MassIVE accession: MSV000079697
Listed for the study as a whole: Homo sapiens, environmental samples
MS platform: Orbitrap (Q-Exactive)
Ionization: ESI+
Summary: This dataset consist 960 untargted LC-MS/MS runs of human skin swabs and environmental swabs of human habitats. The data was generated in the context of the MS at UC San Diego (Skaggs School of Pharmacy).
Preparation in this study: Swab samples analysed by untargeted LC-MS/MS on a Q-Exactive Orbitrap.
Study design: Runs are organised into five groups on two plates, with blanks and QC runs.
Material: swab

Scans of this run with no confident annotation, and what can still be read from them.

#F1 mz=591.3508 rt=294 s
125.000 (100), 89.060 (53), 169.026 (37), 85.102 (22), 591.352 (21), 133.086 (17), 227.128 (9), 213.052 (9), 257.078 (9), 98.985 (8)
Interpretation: Likely formula C26H55O12P ([M+H]+, ion C26H56O12P+).
Ranked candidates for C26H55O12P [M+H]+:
- CCCCCCCCCCOCCOCCOCCOCCOCCOCCOCCOCCOP(=O)(O)O (in silico), p=0.17
- none of these, p=0.83

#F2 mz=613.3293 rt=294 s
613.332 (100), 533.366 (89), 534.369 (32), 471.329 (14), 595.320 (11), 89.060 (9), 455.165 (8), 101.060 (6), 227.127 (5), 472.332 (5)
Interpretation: Tentative composition C26H55NaO12P+. Another ion of the same compound would help confirm this.

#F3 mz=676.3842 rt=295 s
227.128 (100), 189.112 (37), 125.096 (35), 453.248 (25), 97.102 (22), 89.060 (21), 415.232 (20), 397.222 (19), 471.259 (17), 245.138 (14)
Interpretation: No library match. Formula: undetermined. By mass alone: 125.096 C8H13O+, 97.102 C7H13+, 89.060 C4H9O2+. Commonly read as 89.060 (polyethylene glycol unit), though other structures fit.
